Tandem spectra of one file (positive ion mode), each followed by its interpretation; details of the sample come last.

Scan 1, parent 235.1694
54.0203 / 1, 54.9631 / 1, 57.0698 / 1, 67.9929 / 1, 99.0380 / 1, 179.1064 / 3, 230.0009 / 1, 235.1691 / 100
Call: C15H23O2+; most likely C15H22O2 as [M+H]+. No structure assigned. Observed at 1610 s. Collision energy 21.

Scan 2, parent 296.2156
125.1072 / 20 C7H13N2+ (loss of C9H17NS), 207.1855 / 48 C13H23N2+ (loss of C3H7NS), 296.2155 / 100 C16H30N3S+ precursor
Call: Tentative composition C16H30N3S+. Observed at 1610 s. Collision energy 21.

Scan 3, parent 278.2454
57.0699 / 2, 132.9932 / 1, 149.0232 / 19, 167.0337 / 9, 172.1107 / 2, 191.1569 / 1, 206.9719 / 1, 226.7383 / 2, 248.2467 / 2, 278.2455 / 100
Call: Tentative composition C16H33NNaO+. This ion alone may not settle the call. Observed at 1611 s. Collision energy 21.

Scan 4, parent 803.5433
142.0401 / 4, 176.9852 / 5, 261.1951 / 4, 413.2660 / 100 C24H38NaO4+, 433.8220 / 4, 495.8036 / 4, 635.4343 / 5, 691.0626 / 4, 803.5455 / 7 C48H76NaO8+ precursor
Call: Tentative composition C48H76NaO8+. Class: Steroids and steroid derivatives. Observed at 1611 s. Collision energy 21.

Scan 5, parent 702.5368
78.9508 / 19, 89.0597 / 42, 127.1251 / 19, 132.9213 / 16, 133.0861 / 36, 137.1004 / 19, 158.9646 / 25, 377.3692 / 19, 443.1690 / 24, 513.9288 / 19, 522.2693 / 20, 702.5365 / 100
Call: Ion formula C35H76NO12+; adduct and structure open. This scan alone may not settle the call. Observed at 1611 s. Collision energy 21.

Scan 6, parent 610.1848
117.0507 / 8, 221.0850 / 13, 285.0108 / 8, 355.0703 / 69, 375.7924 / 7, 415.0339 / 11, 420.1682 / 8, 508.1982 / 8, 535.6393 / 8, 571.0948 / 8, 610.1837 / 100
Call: Reads as siloxane background ion. This scan alone may not settle the call. Observed at 1611 s. Collision energy 21.

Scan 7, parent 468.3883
87.0440 / 20 C4H7O2+, 89.0597 / 44, 133.0861 / 39, 143.0168 / 13, 167.8749 / 15, 177.1122 / 19, 180.1751 / 16 C12H22N+, 231.7631 / 14, 271.1844 / 14, 283.1755 / 73 C12H27O7+ (loss of C12H27N), 303.9676 / 15, 309.0374 / 17, 335.6980 / 16, 422.0822 / 17, 451.3620 / 18 C24H51O7+ (loss of NH3), 468.3888 / 100 C24H54NO7+ precursor
Call: Ion formula C24H54NO7+; adduct and structure open. Class: Organooxygen compounds. This scan alone may not settle the call. Observed at 1612 s. Collision energy 21.

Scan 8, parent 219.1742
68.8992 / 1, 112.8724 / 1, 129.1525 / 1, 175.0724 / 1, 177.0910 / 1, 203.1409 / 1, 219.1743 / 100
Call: Tentative composition C15H23O+. This scan alone may not settle the call. Observed at 1613 s. Collision energy 21.

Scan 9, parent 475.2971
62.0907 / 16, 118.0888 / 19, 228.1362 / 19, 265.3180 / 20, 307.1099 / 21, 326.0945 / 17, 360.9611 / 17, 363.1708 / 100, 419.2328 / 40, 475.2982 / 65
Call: Ion formula C28H44O4P+; adduct and structure open. This scan alone may not settle the call. Observed at 1613 s. Collision energy 21.

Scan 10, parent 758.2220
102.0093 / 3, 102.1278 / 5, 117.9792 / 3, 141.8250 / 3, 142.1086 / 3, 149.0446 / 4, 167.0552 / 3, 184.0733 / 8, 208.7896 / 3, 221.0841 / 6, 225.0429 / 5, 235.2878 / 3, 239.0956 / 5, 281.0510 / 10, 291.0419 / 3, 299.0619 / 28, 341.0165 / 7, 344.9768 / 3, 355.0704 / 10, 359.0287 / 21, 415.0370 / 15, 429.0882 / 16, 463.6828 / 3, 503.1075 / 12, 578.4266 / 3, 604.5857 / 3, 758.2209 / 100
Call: No annotation. Observed at 1614 s. Collision energy 21.

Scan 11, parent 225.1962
55.9688 / 1, 83.0058 / 1, 93.9114 / 1, 100.1119 / 6 C6H14N+ (loss of C7H11NO), 102.1276 / 3 C6H16N+ (loss of C7H9NO), 109.1011 / 1 C8H13+ (loss of C5H12N2O), 225.1960 / 100 C13H25N2O+ precursor
Call: [M+H]+ of C13H24N2O; best candidate, uncertain: Dicyclohexylurea, O=C(NC1CCCCC1)NC1CCCCC1. Observed at 1614 s. Collision energy 21.
Chance of each structure for C13H24N2O [M+H]+: 0.52 Dicyclohexylurea, O=C(NC1CCCCC1)NC1CCCCC1; 0.48 something else

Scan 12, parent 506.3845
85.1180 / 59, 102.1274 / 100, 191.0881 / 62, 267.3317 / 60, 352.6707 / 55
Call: Tentative composition C30H52NO5+. Much of the strong signal is not assigned to this ion. Observed at 1614 s. Collision energy 21.

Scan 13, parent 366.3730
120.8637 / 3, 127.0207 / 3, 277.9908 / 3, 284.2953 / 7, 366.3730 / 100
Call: Tentative composition C24H48NO+. Observed at 1614 s. Collision energy 21.

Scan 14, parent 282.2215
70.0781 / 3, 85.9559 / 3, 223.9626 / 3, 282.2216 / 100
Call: Tentative composition C20H28N+. The spectrum may be mixed. Observed at 1614 s. Collision energy 21.

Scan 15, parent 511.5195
66.0574 / 11, 107.9247 / 11, 113.0035 / 12, 136.0390 / 10, 150.8801 / 10, 256.2637 / 100 C16H34NO+, 356.4402 / 13, 511.5212 / 14 C32H67N2O2+ precursor
Call: Ion formula C32H67N2O2+; adduct and structure open. This scan alone may not settle the call. Observed at 1615 s. Collision energy 21.

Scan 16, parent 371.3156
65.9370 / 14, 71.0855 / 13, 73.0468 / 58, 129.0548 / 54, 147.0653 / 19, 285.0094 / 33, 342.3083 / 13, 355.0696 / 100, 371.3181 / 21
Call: Reads as siloxane background ion. Observed at 1615 s. Collision energy 21.

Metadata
Species: Homo sapiens; human cytomegalovirus
Mass spectrometer: Thermo Orbitrap Exploris 240
Study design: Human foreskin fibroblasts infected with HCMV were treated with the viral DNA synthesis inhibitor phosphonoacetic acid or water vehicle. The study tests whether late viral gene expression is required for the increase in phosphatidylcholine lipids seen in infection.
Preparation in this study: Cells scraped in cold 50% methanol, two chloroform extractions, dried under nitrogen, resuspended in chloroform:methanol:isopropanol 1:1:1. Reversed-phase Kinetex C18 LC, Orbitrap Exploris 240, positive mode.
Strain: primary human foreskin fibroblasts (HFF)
Material: cultured primary fibroblast cells
Method: positive mode, reversed phase C18
Time: 72 hours post infection
Treatment: HCMV infection with vehicle (water)
Data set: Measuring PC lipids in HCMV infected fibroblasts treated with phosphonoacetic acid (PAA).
